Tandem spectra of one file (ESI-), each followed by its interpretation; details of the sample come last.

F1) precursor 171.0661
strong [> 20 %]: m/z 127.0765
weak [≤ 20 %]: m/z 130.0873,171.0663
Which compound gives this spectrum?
C8H11O4-; most likely C8H12O4 as [M-H]-. No structure assigned. Collision energy 27.5.
Assigned peaks: 127.0765 = C7H11O2-; 171.0663 = C8H11O4- (precursor)
Chance of each structure for C8H12O4 [M-H]-: 1,2-Cyclohexanedicarboxylic acid, O=C(O)C1CCCCC1C(=O)O (0.11); other (0.89)

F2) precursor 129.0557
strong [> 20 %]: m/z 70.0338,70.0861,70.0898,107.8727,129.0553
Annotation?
C6H9O3-; most likely C6H10O3 as [M-H]-. No structure assigned. Much of the strong signal is not assigned to this ion. Collision energy 27.5.

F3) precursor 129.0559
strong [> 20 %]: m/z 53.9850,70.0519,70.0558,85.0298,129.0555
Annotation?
C6H9O3-; most likely C6H10O3 as [M-H]-. No structure assigned. Collision energy 27.5.

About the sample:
Organism listed for the study: Bletilla striata
Mass spectrometer: Q Exactive
Dataset: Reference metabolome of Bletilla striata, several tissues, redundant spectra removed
